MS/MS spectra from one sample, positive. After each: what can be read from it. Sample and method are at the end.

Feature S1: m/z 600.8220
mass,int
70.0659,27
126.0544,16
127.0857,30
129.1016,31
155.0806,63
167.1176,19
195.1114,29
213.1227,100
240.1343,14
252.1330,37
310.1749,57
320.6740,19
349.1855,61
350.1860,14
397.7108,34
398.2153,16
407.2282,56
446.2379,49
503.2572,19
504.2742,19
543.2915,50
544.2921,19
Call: Low-mass fragments fit 70.0659 C4H8N+. Often a marker: 70.0659 (proline immonium); isomers are possible. RT = 3.5 min

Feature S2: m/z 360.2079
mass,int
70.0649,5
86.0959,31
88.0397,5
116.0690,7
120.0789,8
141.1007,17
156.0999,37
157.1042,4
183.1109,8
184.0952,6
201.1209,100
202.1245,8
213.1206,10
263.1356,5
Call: The ion is C16H30N3O6+. RT = 3.5 min

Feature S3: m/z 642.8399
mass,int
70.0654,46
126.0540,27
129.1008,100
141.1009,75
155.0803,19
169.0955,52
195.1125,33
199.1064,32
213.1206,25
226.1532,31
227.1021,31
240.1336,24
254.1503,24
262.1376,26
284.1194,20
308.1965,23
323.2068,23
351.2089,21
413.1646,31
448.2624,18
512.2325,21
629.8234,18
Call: Low-mass fragments fit 70.0654 C4H8N+. Often a marker: 70.0654 (proline immonium); isomers are possible. RT = 3.6 min

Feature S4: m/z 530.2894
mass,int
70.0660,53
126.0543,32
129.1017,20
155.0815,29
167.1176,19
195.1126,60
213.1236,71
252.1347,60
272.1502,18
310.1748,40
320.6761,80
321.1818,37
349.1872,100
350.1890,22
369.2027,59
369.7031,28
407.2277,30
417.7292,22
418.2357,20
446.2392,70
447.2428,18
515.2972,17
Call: Low-mass fragments fit 70.0660 C4H8N+. Often a marker: 70.0660 (proline immonium); isomers are possible. RT = 3.7 min

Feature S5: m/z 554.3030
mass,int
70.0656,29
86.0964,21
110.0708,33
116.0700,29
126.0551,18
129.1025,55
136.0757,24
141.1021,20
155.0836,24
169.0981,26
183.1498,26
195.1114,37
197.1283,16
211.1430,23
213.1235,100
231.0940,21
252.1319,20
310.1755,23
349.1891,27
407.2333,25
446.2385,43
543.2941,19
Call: Low-mass fragments fit 116.0700 C5H10NO2+, 86.0964 C5H12N+, 70.0656 C4H8N+. Often a marker: 86.0964 (leucine or isoleucine immonium), 70.0656 (proline immonium); isomers are possible. RT = 3.7 min

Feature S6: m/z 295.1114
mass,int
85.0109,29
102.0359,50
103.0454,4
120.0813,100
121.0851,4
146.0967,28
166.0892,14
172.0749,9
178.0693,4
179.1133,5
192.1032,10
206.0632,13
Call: C14H19N2O3S+; most likely C14H18N2O3S as [M+H]+. No structure assigned. Likely class: Carboxylic acids and derivatives. (p = 0.89). RT = 3.8 min.
Peak formulas, by exact mass: 85.0109 C4H5S+ | 102.0359 C4H8NS+ (loss of C10H11NO3) | 120.0813 C8H10N+ (loss of C6H9NO3S) | 146.0967 C10H12N+ (loss of C4H7NO3S) | 172.0749 C11H10NO+ (loss of C3H9NO2S) | 178.0693 C10H12NS+ (loss of C4H7NO3) | 206.0632 C11H12NOS+ (loss of C3H7NO2)
Chance of each structure for C14H18N2O3S [M+H]+: CC1NC(C(=O)NC(Cc2ccccc2)C(=O)O)CS1 (20%) | something else (80%)

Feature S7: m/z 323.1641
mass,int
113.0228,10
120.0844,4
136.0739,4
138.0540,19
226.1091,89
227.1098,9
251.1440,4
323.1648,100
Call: Candidate ion formulas, none certain: C13H27N2O5S+ 0.16. RT = 3.9 min

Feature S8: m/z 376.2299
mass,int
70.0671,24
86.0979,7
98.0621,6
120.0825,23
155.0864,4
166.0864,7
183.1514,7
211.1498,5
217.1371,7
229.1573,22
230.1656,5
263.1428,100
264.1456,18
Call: Tentative composition C17H34N3O4S+. A better scan would help confirm this. (p = 0.63). RT = 4.0 min.
Peak formulas, by exact mass: 120.0825 C5H14NS+ | 155.0864 C12H11+ | 166.0864 C9H12NO2+ | 217.1371 C10H21N2OS+ (loss of C7H13NO3) | 229.1573 C16H21O+ (loss of CH13N3O3S) | 230.1656 C14H20N3+ (loss of C3H14O4S) | 263.1428 C11H23N2O3S+ (loss of C6H11NO)

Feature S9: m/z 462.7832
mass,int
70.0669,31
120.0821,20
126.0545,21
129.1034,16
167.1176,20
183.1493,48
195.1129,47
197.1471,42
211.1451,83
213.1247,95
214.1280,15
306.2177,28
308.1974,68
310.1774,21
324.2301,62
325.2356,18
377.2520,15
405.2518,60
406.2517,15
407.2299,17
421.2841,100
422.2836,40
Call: Low-mass fragments fit 129.1034 C6H13N2O+. RT = 4.0 min

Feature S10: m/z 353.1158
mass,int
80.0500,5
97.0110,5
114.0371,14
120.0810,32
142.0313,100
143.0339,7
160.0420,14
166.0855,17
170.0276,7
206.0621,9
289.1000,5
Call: C16H21N2O5S+; most likely C16H20N2O5S as [M+H]+. No structure assigned. Likely class: Carboxylic acids and derivatives. (p = 0.87). RT = 4.0 min.
Peak formulas, by exact mass: 80.0500 C5H6N+ | 97.0110 C5H5S+ | 114.0371 C5H8NS+ | 120.0810 C8H10N+ | 142.0313 C6H8NOS+ | 160.0420 C6H10NO2S+ (loss of C10H11NO3) | 166.0855 C9H12NO2+ (loss of C7H9NO3S) | 170.0276 C7H8NO2S+ (loss of C9H13NO3) | 206.0621 C11H12NOS+ (loss of C5H9NO4) | 289.1000 C15H17N2O2S+ (loss of CH2O2 + H2O)

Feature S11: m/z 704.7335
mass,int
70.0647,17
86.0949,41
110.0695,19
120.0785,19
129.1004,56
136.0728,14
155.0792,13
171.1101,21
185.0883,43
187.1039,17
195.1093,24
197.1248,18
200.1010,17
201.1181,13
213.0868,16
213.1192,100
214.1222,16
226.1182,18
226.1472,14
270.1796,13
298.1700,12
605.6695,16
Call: Low-mass fragments fit 86.0949 C5H12N+, 70.0647 C4H8N+. Often a marker: 86.0949 (leucine or isoleucine immonium), 70.0647 (proline immonium); isomers are possible. RT = 4.2 min

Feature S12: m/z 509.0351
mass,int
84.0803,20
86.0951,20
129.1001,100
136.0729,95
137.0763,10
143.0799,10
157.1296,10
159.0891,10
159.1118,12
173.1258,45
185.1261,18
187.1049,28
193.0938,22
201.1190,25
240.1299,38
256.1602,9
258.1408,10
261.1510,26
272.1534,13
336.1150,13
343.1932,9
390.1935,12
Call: Low-mass fragments fit 86.0951 C5H12N+, 84.0803 C5H10N+. Often a marker: 86.0951 (leucine or isoleucine immonium), 84.0803 (lysine or pipecolate immonium); isomers are possible. RT = 4.3 min

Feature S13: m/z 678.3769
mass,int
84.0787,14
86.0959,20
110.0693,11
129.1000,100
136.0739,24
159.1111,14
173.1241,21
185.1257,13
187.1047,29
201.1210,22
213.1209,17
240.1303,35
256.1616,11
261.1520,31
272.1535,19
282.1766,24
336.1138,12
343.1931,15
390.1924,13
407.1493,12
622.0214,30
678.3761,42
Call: Low-mass fragments fit 86.0959 C5H12N+. Often a marker: 86.0959 (leucine or isoleucine immonium); isomers are possible. RT = 4.3 min

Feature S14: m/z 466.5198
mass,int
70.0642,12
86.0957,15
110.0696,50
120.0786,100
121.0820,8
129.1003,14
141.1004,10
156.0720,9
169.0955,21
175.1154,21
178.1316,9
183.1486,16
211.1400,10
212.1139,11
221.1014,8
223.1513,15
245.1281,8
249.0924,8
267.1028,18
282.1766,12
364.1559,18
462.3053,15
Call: Low-mass fragments fit 86.0957 C5H12N+, 70.0642 C4H8N+. RT = 4.3 min

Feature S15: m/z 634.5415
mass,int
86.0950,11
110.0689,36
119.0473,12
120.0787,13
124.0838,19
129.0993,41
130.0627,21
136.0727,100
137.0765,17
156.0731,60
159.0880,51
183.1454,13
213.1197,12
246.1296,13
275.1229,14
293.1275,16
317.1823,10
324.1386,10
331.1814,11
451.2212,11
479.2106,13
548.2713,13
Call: Low-mass fragments fit 86.0950 C5H12N+. RT = 4.3 min

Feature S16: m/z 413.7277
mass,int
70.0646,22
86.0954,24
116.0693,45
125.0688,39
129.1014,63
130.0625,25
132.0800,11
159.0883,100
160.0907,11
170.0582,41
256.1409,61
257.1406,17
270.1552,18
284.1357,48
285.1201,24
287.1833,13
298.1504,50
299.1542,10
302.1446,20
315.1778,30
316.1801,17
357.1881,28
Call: Low-mass fragments fit 116.0693 C5H10NO2+, 86.0954 C5H12N+, 70.0646 C4H8N+. Often a marker: 86.0954 (leucine or isoleucine immonium), 70.0646 (proline immonium); isomers are possible. RT = 4.4 min

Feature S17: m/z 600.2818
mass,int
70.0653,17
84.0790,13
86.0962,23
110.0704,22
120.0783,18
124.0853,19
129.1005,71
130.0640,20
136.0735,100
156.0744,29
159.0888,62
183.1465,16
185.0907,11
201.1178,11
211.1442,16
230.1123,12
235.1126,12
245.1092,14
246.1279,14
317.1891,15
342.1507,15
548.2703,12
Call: Low-mass fragments fit 86.0962 C5H12N+, 70.0653 C4H8N+. Often a marker: 86.0962 (leucine or isoleucine immonium), 70.0653 (proline immonium); isomers are possible. RT = 4.4 min

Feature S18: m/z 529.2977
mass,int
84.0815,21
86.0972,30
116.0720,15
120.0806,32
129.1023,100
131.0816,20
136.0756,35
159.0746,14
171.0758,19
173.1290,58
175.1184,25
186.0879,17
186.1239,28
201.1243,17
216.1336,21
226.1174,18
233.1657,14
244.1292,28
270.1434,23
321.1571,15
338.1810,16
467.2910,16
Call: Low-mass fragments fit 120.0806 C8H10N+, 86.0972 C5H12N+, 84.0815 C5H10N+. Often a marker: 120.0806 (phenylalanine immonium), 86.0972 (leucine or isoleucine immonium), 84.0815 (lysine or pipecolate immonium); isomers are possible. RT = 4.6 min

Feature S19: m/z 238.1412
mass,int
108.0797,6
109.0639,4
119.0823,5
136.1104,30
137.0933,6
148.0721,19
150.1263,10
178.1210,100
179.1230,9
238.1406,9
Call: Neutral losses: C2H4O2 to 178.1210. Candidate ion formulas, none certain: C13H20NO3+ 0.21. RT = 5.4 min

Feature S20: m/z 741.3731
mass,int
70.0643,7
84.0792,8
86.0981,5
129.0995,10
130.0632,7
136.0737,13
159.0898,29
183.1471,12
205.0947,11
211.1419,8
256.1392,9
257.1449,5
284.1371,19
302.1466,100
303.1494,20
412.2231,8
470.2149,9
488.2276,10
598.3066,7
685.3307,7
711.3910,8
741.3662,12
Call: Low-mass fragments fit 84.0792 C5H10N+, 70.0643 C4H8N+. RT = 5.5 min

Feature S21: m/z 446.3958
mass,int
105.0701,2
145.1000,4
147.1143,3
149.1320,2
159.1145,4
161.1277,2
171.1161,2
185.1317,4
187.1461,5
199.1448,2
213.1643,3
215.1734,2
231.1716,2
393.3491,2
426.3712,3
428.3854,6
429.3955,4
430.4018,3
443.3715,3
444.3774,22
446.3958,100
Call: Tentative composition C29H52NO2+. A better scan would help confirm this. RT = 5.5 min

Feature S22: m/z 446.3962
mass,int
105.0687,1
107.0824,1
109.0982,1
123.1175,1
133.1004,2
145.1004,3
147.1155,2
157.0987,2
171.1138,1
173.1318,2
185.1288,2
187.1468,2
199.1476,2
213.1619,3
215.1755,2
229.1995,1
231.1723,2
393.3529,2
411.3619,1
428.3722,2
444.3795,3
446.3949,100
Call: Tentative composition C29H52NO2+. A better scan would help confirm this. (p = 0.69). RT = 5.6 min.
Peak formulas, by exact mass: 105.0687 C8H9+ | 123.1175 C9H15+ | 133.1004 C10H13+ | 145.1004 C11H13+ | 147.1155 C11H15+ | 173.1318 C13H17+ | 187.1468 C14H19+ | 199.1476 C15H19+ | 213.1619 C16H21+ | 231.1723 C16H23O+ | 393.3529 C29H45+ (loss of 2 H2O + NH3) | 411.3619 C29H47O+ (loss of H2O + NH3) | 446.3949 precursor

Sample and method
Source given for the study: food metagenome
Acquired on: maXis
Sample: material: Spleen_beef; method: C18 reverse phase UHPLC, ESI positive, Bruker maXis impact HD; setting: solid material, frozen; extract: ethanol-water (19:1)
Dataset: GFOP - Food - Beverage - Data set 1
